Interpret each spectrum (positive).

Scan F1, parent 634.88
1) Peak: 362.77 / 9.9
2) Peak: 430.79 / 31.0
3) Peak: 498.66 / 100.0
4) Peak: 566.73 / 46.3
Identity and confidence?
Likely inorganic or metal-containing ion. Estimated probability 0.65. Elutes at 1.3 min.

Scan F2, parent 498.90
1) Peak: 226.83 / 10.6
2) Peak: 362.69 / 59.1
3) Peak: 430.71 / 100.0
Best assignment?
Likely inorganic or metal-containing ion. Estimated probability 0.65. Elutes at 1.3 min.

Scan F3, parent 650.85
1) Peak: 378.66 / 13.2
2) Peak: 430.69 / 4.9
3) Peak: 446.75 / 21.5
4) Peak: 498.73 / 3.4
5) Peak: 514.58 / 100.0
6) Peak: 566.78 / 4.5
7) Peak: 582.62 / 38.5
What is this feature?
Likely inorganic or metal-containing ion. Estimated probability 0.65. Elutes at 1.4 min.

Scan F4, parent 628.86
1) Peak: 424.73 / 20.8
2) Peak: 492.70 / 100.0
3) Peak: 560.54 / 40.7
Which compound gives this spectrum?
Likely inorganic or metal-containing ion. Estimated probability 0.65. Elutes at 1.4 min.

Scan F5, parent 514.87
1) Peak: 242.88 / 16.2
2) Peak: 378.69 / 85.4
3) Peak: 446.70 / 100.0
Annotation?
Likely inorganic or metal-containing ion. Estimated probability 0.65. Elutes at 1.4 min.

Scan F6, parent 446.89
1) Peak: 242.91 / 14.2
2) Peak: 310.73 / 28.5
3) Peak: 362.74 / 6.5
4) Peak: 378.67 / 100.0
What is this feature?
Likely inorganic or metal-containing ion. Estimated probability 0.65. Elutes at 1.4 min.

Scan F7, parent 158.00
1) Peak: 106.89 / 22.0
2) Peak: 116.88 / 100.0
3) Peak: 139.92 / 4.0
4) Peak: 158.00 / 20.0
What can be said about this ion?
Likely inorganic or metal-containing ion. Estimated probability 0.65. Elutes at 1.5 min.

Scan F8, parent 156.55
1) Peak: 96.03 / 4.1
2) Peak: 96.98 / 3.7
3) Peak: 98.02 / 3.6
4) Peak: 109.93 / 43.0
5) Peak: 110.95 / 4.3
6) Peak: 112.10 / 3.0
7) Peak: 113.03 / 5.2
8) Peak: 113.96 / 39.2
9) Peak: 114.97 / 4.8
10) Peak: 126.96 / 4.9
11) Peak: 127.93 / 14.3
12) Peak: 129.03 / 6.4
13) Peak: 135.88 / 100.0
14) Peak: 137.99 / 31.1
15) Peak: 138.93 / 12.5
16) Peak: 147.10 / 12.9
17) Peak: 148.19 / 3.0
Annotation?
Likely inorganic or metal-containing ion. Estimated probability 0.65. Elutes at 1.5 min.

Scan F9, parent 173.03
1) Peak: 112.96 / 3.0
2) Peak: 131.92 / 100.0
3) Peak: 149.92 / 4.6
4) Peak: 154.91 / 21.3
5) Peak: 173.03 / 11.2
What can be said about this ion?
Likely inorganic or metal-containing ion. Estimated probability 0.65. Elutes at 1.8 min.

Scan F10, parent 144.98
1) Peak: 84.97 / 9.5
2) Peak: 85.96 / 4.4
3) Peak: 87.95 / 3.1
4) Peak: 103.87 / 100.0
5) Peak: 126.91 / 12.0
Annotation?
Likely inorganic or metal-containing ion. Estimated probability 0.65. Elutes at 24.8 min.

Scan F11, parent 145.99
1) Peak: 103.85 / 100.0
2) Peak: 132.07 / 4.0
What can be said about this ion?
Likely inorganic or metal-containing ion. Estimated probability 0.65. Elutes at 29.9 min.

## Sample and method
Organism: Ircinia campana
MS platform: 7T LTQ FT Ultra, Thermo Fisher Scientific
Sample: treatment: exhalent seawater; method: reverse phase LC, positive ESI, FT-ICR; setting: near-shore hard bottom reef; material: seawater dissolved organic matter extract
Dataset: MetaboLights MTBLS281 - GNPS Sponge exhalent seawater contains a unique chemical profile of dissolved organic matter
